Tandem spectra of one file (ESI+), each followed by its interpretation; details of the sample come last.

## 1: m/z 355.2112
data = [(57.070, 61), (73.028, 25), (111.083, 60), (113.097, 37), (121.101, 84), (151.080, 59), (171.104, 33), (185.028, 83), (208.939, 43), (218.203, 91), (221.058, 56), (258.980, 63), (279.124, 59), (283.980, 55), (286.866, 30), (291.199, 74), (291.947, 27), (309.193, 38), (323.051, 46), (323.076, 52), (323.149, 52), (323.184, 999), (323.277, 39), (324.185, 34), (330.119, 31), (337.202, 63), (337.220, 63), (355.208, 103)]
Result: Best ion formula, uncertain: C17H32NaO6+. This scan alone may not settle the call. RT = 14.2 min.
Peaks: m/z 355.208 precursor; m/z 337.202 C17H30NaO5+ (loss of H2O); m/z 323.184 C16H28NaO5+ (loss of CH4O); m/z 121.101 C9H13+; m/z 57.070 C4H9+

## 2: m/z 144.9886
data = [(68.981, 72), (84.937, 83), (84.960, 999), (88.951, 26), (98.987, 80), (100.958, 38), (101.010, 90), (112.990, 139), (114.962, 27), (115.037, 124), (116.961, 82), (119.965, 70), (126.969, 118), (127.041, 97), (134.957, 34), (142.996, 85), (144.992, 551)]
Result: Reads as inorganic or metal-containing ion. RT = 14.2 min

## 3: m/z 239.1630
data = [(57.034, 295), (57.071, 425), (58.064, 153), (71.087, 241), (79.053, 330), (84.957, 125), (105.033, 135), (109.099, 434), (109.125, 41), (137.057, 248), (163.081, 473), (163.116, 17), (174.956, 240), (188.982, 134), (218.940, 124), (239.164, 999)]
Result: No annotation. RT = 14.3 min

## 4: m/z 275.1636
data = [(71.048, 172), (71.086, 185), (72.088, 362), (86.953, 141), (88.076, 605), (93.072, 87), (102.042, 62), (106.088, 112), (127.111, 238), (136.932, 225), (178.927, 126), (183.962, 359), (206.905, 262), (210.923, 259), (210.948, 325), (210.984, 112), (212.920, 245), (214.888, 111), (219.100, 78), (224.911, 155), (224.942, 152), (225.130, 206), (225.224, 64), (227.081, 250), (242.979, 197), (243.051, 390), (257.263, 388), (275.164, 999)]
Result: Losses from the precursor: C4H8 to 219.100. RT = 14.3 min

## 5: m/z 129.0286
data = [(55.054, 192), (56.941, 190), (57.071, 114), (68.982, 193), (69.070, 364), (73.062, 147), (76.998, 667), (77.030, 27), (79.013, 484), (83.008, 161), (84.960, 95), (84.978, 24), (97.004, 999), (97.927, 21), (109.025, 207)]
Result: No annotation. RT = 14.3 min

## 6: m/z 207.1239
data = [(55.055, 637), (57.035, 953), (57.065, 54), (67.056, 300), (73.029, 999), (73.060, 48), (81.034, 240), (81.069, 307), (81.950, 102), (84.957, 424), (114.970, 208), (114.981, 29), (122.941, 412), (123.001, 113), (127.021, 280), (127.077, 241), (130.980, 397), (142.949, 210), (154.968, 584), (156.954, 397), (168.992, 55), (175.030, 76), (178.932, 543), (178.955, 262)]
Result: Best ion formula, uncertain: C9H19O5+. Much of the strong signal is not assigned to this ion. RT = 14.4 min

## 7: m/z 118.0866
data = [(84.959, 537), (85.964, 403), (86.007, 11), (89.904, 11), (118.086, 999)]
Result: Reads as inorganic or metal-containing ion. RT = 14.4 min

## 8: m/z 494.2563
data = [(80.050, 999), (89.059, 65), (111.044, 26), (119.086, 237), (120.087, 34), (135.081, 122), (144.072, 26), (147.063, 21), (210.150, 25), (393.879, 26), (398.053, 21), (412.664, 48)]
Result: No annotation. RT = 14.4 min

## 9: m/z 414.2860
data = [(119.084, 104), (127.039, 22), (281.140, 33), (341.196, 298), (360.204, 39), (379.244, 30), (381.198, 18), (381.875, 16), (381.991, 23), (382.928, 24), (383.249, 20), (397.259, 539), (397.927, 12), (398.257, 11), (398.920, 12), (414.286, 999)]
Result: Formula candidates: C22H40NO6+ (score 0.61, explains 40%). If right, neutral C22H36O6, [M+NH4]+. Assuming C22H40NO6+: assigned ions: 397.259 C22H37O6+, 341.196 C18H29O6+, 127.039 C6H7O3+. Losses from the precursor: NH3 to 397.259. RT = 14.5 min

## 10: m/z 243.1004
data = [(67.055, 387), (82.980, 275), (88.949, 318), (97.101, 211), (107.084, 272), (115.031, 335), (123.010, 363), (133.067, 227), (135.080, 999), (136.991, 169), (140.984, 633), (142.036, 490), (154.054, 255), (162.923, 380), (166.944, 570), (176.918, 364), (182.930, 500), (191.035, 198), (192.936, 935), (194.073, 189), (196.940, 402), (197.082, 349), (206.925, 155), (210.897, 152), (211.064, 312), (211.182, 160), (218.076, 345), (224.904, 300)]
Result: Unassigned. RT = 14.5 min

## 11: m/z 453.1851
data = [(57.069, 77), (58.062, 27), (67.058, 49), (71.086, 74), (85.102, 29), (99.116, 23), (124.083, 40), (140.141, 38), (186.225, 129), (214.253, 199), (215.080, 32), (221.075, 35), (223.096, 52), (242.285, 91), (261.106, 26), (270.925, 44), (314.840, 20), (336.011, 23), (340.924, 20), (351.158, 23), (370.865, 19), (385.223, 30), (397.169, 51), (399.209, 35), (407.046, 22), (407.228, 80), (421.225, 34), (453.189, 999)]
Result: Not annotated. RT = 14.5 min

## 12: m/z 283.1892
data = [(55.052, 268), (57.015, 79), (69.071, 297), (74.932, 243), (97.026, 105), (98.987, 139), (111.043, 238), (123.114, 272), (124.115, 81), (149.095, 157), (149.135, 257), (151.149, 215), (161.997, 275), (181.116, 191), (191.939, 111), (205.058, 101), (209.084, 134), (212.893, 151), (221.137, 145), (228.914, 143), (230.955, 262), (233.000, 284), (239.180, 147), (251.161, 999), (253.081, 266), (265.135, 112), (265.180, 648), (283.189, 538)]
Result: Best ion formula, uncertain: C14H28NaO4+. RT = 14.5 min

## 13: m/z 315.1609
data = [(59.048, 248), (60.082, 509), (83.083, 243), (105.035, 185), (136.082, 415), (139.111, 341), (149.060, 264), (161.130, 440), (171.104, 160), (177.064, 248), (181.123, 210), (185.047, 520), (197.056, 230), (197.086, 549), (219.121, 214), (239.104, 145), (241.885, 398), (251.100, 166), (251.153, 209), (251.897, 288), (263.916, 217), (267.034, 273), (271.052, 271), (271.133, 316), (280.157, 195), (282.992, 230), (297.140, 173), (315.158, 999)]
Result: Unknown. RT = 14.6 min

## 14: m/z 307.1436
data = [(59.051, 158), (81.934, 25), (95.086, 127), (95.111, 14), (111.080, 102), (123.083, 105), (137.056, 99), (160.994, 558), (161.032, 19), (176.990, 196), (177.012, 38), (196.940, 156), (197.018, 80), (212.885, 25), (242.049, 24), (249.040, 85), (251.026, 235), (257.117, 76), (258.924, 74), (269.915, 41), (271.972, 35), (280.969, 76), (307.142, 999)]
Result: Composition C17H20N2NaO2+; not identified further. This ion alone may not settle the call. RT = 14.6 min

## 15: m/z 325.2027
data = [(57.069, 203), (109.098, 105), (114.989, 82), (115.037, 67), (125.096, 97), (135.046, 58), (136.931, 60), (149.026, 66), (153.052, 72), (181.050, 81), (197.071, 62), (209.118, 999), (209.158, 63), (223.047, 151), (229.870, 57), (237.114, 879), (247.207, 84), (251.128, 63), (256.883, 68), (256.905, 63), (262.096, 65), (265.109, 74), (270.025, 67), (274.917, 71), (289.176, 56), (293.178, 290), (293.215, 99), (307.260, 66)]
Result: Likely formula C18H28O5 ([M+H]+, ion C18H29O5+). This scan alone may not settle the call. RT = 14.7 min.
Peaks: m/z 251.128 C14H19O4+ (loss of C4H10O); m/z 247.207 C17H27O+ (loss of CH2O4); m/z 237.114 C13H17O4+ (loss of C5H12O); m/z 209.118 C12H17O3+; m/z 181.050 C9H9O4+; m/z 125.096 C8H13O+; m/z 57.069 C4H9+

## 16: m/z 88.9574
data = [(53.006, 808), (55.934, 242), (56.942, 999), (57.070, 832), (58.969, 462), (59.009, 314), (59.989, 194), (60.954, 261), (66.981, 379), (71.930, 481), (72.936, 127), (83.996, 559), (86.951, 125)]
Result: Losses from the precursor: NH3 to 71.930. RT = 14.7 min

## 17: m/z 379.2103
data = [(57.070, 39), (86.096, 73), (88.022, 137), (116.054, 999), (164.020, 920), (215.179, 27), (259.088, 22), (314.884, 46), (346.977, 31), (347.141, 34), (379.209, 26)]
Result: Formula candidates: C17H35N2O3S2+ (score 0.24, explains 70%). RT = 14.7 min

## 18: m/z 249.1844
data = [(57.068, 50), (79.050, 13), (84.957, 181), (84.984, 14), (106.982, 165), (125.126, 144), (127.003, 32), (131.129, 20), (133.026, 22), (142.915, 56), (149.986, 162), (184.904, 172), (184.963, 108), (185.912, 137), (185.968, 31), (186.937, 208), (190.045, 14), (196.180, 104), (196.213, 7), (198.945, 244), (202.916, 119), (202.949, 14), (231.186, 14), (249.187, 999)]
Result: No confident match or formula. RT = 14.7 min

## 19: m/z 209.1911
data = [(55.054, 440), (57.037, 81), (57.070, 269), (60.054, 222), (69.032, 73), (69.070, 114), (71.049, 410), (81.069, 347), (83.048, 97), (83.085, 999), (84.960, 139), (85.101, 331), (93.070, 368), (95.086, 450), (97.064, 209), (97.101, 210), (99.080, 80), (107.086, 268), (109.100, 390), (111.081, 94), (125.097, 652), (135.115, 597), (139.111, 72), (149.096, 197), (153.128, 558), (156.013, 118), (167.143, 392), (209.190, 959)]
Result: Likely formula C14H24O ([M+H]+, ion C14H25O+). RT = 14.7 min.
Peaks: m/z 209.190 precursor; m/z 167.143 C11H19O+ (loss of C3H6); m/z 153.128 C10H17O+ (loss of C4H8); m/z 139.111 C9H15O+ (loss of C5H10); m/z 125.097 C8H13O+ (loss of C6H12); m/z 111.081 C7H11O+ (loss of C7H14); m/z 107.086 C8H11+; m/z 99.080 C6H11O+; m/z 97.101 C7H13+; m/z 95.086 C7H11+; m/z 93.070 C7H9+; m/z 85.101 C6H13+; m/z 83.085 C6H11+; m/z 81.069 C6H9+; m/z 71.049 C4H7O+; m/z 69.070 C5H9+; m/z 57.070 C4H9+; m/z 55.054 C4H7+

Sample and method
Species: Mus musculus
Mass spectrometer: 6545 Q-TOF LC/MS
Study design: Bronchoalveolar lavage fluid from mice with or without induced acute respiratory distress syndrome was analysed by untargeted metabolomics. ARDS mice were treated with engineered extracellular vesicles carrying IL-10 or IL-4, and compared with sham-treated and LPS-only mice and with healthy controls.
Extract: chloroform-methanol-water (1:3:1)
Material: bronchoalveolar lavage fluid
Health: ARDS (acute respiratory distress syndrome)
Treatment: LPS, no vesicle treatment
Latitude and longitude as deposited: 40.00 N, 83.02 W
Project: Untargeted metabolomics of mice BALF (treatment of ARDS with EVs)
Tags: BALF, Mouse, ARDS, Lung inflammation, Extracellular vesicles
